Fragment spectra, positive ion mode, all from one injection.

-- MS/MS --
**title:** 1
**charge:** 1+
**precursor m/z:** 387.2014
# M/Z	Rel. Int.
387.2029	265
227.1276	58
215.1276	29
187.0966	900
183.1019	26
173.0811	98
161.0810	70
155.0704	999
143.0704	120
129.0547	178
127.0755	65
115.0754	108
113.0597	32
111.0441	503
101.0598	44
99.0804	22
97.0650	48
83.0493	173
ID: Best ion formula, uncertain: C19H31O8+. A better scan would help confirm this. RT = 8.1 min.
Fragment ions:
83.0493 = C5H7O+
97.0650 = C6H9O+
101.0598 = C5H9O2+
111.0441 = C6H7O2+
115.0754 = C6H11O2+
127.0755 = C7H11O2+
143.0704 = C7H11O3+
155.0704 = C8H11O3+
161.0810 = C7H13O4+
173.0811 = C8H13O4+
187.0966 = C9H15O4+
227.1276 = C12H19O4+ (loss of C7H12O4)
387.2029 = C19H31O8+ (precursor)

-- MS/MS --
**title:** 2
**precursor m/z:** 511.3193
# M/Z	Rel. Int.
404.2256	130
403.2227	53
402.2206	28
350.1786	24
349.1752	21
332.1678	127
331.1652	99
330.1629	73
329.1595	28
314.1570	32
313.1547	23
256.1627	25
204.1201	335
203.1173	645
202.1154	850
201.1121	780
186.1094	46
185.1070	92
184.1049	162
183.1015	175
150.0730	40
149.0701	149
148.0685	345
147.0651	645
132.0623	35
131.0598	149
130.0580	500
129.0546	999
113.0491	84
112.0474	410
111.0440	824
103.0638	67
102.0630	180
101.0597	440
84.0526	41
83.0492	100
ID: By mass alone: 147.0651 C6H11O4+, 111.0440 C6H7O2+, 101.0597 C5H9O2+, 83.0492 C5H7O+. No formula scored well. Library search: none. RT = 8.2 min

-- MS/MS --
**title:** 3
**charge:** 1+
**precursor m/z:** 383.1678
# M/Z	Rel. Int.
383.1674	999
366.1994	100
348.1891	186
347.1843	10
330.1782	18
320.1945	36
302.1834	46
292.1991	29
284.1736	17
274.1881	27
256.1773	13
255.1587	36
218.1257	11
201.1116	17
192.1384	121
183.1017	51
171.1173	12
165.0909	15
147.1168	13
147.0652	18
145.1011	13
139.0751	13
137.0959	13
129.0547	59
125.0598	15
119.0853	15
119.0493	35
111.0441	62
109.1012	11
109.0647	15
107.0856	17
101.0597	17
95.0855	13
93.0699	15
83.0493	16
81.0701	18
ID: Ion formula C17H28NaO8+; adduct and structure open. This ion alone may not settle the call. RT = 8.2 min

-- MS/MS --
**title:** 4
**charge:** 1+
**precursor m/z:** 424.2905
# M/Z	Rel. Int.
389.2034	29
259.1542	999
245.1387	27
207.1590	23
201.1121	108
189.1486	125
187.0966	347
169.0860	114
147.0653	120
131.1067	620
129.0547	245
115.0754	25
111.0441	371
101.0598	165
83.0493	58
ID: Ion C20H42NO8+, likely [M+NH4]+ of C20H38O8; structure open. RT = 8.2 min.
Fragment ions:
83.0493 = C5H7O+
101.0598 = C5H9O2+
111.0441 = C6H7O2+
131.1067 = C7H15O2+
147.0653 = C6H11O4+
169.0860 = C9H13O3+
187.0966 = C9H15O4+
189.1486 = C10H21O3+
201.1121 = C10H17O4+

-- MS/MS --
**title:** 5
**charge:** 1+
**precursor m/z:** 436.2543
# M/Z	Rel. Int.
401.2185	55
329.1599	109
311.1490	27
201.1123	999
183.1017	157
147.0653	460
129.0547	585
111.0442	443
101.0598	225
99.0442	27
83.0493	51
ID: Tentatively (AA-BD)2 linear, O=C(O)CCCCC(=O)OCCCCOC(=O)CCCCC(=O)OCCCCO (C20H34O9, [M+NH4]+). RT = 8.3 min.
Structure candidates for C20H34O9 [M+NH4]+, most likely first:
(AA-BD)2 linear, O=C(O)CCCCC(=O)OCCCCOC(=O)CCCCC(=O)OCCCCO 0.63
none of these 0.37
Fragment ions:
83.0493 = C5H7O+
101.0598 = C5H9O2+
111.0442 = C6H7O2+
147.0653 = C6H11O4+
183.1017 = C10H15O3+
201.1123 = C10H17O4+
401.2185 = C20H33O8+ (loss of H2O + NH3)

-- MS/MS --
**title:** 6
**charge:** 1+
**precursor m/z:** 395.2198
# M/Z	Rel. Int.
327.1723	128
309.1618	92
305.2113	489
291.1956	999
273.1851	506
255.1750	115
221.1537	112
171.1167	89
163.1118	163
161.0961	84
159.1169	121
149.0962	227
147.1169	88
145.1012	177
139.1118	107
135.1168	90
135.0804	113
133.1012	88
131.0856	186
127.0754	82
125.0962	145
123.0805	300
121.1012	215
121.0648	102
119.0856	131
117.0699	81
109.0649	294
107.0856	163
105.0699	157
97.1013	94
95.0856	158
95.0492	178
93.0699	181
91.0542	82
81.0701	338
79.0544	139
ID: Best ion formula, uncertain: C19H36ClO6+. This ion alone may not settle the call. RT = 8.3 min.
Fragment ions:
79.0544 = C6H7+
81.0701 = C6H9+
91.0542 = C7H7+
93.0699 = C7H9+
95.0492 = C6H7O+
95.0856 = C7H11+
97.1013 = C7H13+
105.0699 = C8H9+
107.0856 = C8H11+
109.0649 = C7H9O+
117.0699 = C9H9+
119.0856 = C9H11+
121.0648 = C8H9O+
121.1012 = C9H13+
123.0805 = C8H11O+
125.0962 = C8H13O+
127.0754 = C7H11O2+
131.0856 = C10H11+
133.1012 = C10H13+
135.0804 = C9H11O+
135.1168 = C10H15+
139.1118 = C9H15O+
145.1012 = C11H13+
147.1169 = C11H15+
149.0962 = C10H13O+
159.1169 = C12H15+
161.0961 = C11H13O+
163.1118 = C11H15O+
171.1167 = C13H15+
273.1851 = C18H25O2+ (loss of CH11ClO4)
291.1956 = C18H27O3+ (loss of CH9ClO3)
305.2113 = C19H29O3+ (loss of H7ClO3)
309.1618 = C18H26ClO2+ (loss of CH10O4)
327.1723 = C18H28ClO3+ (loss of CH8O3)

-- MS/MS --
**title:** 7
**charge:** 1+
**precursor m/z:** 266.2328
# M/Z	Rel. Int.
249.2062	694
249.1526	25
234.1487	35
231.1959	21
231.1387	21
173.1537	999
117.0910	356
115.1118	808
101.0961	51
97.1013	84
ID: Likely Tri(propylene glycol) butyl ether, CCCCOCC(C)OCC(C)OCC(C)O (C13H28O4, [M+NH4]+). RT = 8.3 min.
Structure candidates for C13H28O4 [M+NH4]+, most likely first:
Tri(propylene glycol) butyl ether, CCCCOCC(C)OCC(C)OCC(C)O 0.71
3-[3-(3-butoxypropoxy)propoxy]propan-1-ol, CCCCOCCCOCCCOCCCO 0.08
none of these 0.21
Fragment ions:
97.1013 = C7H13+ (loss of C6H19NO4)
101.0961 = C6H13O+ (loss of C7H19NO3)
115.1118 = C7H15O+ from *C(C)COCCCC
117.0910 = C6H13O2+ from *CC(C)OCC(C)O
173.1537 = C10H21O2+ from *C(C)COC(C)COCCCC
249.2062 = C13H29O4+ (loss of NH3)

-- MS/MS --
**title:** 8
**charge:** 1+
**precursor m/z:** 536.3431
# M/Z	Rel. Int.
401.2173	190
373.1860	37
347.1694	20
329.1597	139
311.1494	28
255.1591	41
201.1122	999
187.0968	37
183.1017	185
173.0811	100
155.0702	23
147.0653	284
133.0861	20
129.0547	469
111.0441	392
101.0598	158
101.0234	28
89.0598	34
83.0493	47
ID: Ion C26H50NO10+, likely [M+NH4]+ of C26H46O10; structure open. RT = 8.3 min.
Fragment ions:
83.0493 = C5H7O+
101.0598 = C5H9O2+
111.0441 = C6H7O2+
147.0653 = C6H11O4+
173.0811 = C8H13O4+
183.1017 = C10H15O3+
201.1122 = C10H17O4+
255.1591 = C14H23O4+

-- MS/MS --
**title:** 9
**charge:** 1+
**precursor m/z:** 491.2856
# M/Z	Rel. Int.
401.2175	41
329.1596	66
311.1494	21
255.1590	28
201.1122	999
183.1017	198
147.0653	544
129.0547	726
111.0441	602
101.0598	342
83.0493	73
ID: Likely O=C(CCCCC(=O)OCCCCOC(=O)CCCCC(=O)OCCCCO)OCCCCO (C24H42O10, [M+H]+). Class: Carboxylic acids and derivatives. RT = 8.3 min.
Structure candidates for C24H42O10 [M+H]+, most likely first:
O=C(CCCCC(=O)OCCCCOC(=O)CCCCC(=O)OCCCCO)OCCCCO 0.72
none of these 0.28
Fragment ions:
83.0493 = C5H7O+
101.0598 = C5H9O2+
111.0441 = C6H7O2+
147.0653 = C6H11O4+
183.1017 = C10H15O3+
201.1122 = C10H17O4+ from *C(=O)CCCCC(=O)OCCCCO
329.1596 = C16H25O7+ (loss of C8H18O3)
401.2175 = C20H33O8+ from *C(=O)CCCCC(=O)OCCCCOC(=O)CCCCC(=O)OCCCCO

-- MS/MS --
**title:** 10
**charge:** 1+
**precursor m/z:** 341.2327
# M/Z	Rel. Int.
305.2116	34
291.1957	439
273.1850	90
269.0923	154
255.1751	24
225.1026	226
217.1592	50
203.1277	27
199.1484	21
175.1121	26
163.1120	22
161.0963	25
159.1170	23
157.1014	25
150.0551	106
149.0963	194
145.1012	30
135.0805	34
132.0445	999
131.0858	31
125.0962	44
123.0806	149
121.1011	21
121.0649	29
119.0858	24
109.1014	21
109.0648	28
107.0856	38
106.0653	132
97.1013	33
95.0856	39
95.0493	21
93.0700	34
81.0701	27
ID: Best ion formula, uncertain: C19H33O5+. Some main peaks are unassigned, so the spectrum may be mixed. RT = 8.4 min

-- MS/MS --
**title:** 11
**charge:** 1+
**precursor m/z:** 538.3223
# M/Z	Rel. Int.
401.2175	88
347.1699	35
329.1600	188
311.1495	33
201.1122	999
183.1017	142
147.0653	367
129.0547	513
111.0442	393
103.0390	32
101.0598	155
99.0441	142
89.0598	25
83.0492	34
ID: Ion C25H48NO11+, likely [M+NH4]+ of C25H44O11; structure open. RT = 8.4 min.
Fragment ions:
99.0441 = C5H7O2+
101.0598 = C5H9O2+
111.0442 = C6H7O2+
147.0653 = C6H11O4+
183.1017 = C10H15O3+
201.1122 = C10H17O4+

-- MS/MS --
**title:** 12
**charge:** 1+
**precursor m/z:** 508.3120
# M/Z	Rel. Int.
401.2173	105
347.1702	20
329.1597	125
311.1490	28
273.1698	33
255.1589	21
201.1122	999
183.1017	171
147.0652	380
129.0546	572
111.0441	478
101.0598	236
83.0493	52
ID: Likely O=C(CCCCC(=O)OCCCCOC(=O)CCCCC(=O)OCCCCO)OCCCCO (C24H42O10, [M+NH4]+). RT = 8.5 min.
Structure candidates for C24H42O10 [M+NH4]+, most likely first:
O=C(CCCCC(=O)OCCCCOC(=O)CCCCC(=O)OCCCCO)OCCCCO 0.78
none of these 0.22
Fragment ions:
83.0493 = C5H7O+
101.0598 = C5H9O2+
111.0441 = C6H7O2+
147.0652 = C6H11O4+
183.1017 = C10H15O3+
201.1122 = C10H17O4+ from *C(=O)CCCCC(=O)OCCCCO

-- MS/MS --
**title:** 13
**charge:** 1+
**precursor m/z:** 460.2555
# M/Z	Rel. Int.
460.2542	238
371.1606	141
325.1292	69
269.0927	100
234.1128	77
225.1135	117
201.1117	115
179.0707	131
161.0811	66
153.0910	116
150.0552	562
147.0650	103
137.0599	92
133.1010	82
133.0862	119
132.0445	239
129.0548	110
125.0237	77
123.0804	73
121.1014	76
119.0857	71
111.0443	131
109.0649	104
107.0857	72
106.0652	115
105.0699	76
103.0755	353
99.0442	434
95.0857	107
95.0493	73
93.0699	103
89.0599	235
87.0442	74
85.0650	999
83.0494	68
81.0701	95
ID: By mass alone: 161.0811 C7H13O4+, 147.0650 C6H11O4+, 137.0599 C8H9O2+, 133.1010 C10H13+, 133.0862 C6H13O3+, 125.0237 C6H5O3+, 123.0804 C8H11O+, 121.1014 C9H13+, 119.0857 C9H11+, 111.0443 C6H7O2+, 109.0649 C7H9O+, 107.0857 C8H11+, 106.0652 C7H8N+, 105.0699 C8H9+, 103.0755 C5H11O2+, 99.0442 C5H7O2+, 95.0857 C7H11+, 95.0493 C6H7O+, 93.0699 C7H9+, 89.0599 C4H9O2+, 87.0442 C4H7O2+, 85.0650 C5H9O+, 83.0494 C5H7O+, 81.0701 C6H9+. Commonly read as 89.0599 (polyethylene glycol unit), though other structures fit. No formula scored well. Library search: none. RT = 8.6 min

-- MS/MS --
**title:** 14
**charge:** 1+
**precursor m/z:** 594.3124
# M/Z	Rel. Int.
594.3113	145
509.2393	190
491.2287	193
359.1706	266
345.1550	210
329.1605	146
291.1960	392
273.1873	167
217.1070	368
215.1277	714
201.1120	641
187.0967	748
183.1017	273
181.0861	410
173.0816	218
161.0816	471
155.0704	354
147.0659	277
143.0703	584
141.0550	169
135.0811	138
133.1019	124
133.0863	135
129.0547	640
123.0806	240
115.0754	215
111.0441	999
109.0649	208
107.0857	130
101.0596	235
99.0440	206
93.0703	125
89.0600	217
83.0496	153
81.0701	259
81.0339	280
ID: Ion C27H48NO13+, likely [M+NH4]+ of C27H44O13; structure open. RT = 8.7 min.
Fragment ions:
81.0339 = C5H5O+
81.0701 = C6H9+
83.0496 = C5H7O+
89.0600 = C4H9O2+
93.0703 = C7H9+
99.0440 = C5H7O2+
101.0596 = C5H9O2+
107.0857 = C8H11+
109.0649 = C7H9O+
111.0441 = C6H7O2+
115.0754 = C6H11O2+
123.0806 = C8H11O+
133.0863 = C6H13O3+
133.1019 = C10H13+
135.0811 = C9H11O+
141.0550 = C7H9O3+
143.0703 = C7H11O3+
147.0659 = C6H11O4+
155.0704 = C8H11O3+
161.0816 = C7H13O4+
173.0816 = C8H13O4+
181.0861 = C10H13O3+
183.1017 = C10H15O3+
187.0967 = C9H15O4+
201.1120 = C10H17O4+
215.1277 = C11H19O4+
217.1070 = C10H17O5+
291.1960 = C18H27O3+
329.1605 = C16H25O7+
345.1550 = C16H25O8+
359.1706 = C17H27O8+
491.2287 = C26H35O9+ (loss of CH13NO4)
509.2393 = C26H37O10+ (loss of CH11NO3)
594.3113 = C27H48NO13+ (precursor)

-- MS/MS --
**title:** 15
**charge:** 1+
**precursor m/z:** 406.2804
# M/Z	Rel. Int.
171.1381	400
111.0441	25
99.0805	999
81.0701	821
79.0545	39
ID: Ion C20H40NO7+, likely [M+NH4]+ of C20H36O7; structure open. A better scan would help confirm this. RT = 8.7 min.
Fragment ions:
81.0701 = C6H9+
99.0805 = C6H11O+
171.1381 = C10H19O2+

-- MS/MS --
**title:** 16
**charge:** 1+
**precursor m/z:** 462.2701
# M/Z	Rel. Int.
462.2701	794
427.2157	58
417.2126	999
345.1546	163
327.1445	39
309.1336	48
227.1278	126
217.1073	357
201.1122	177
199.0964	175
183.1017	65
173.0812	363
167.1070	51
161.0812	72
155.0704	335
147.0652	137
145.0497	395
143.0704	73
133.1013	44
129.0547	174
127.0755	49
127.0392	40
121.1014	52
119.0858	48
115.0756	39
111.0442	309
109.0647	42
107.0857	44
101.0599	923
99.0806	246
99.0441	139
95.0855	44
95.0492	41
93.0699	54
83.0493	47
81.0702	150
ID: Ion C22H40NO9+, likely [M+NH4]+ of C22H36O9; structure open. RT = 8.7 min.
Fragment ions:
81.0702 = C6H9+
83.0493 = C5H7O+
93.0699 = C7H9+
95.0492 = C6H7O+
95.0855 = C7H11+
99.0441 = C5H7O2+
99.0806 = C6H11O+
101.0599 = C5H9O2+
107.0857 = C8H11+
109.0647 = C7H9O+
111.0442 = C6H7O2+
119.0858 = C9H11+
121.1014 = C9H13+
127.0392 = C6H7O3+
127.0755 = C7H11O2+
133.1013 = C10H13+
143.0704 = C7H11O3+
145.0497 = C6H9O4+
147.0652 = C6H11O4+
155.0704 = C8H11O3+
161.0812 = C7H13O4+
167.1070 = C10H15O2+
173.0812 = C8H13O4+
183.1017 = C10H15O3+
199.0964 = C10H15O4+
201.1122 = C10H17O4+
217.1073 = C10H17O5+
227.1278 = C12H19O4+
345.1546 = C16H25O8+ (loss of C6H15NO)
417.2126 = C20H33O9+ (loss of C2H7N)
462.2701 = C22H40NO9+ (precursor)

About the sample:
Source given for the study: environmental samples
Instrument: Q Exactive
Study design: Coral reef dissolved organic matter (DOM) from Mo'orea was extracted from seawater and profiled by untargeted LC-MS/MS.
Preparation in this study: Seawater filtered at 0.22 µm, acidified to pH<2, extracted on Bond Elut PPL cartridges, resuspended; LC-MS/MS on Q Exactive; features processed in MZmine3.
Setting: coral reef, Mo'orea
Material: seawater DOM (PPL extract)
Method: Q Exactive LC-MS/MS, PPL extract
Dataset: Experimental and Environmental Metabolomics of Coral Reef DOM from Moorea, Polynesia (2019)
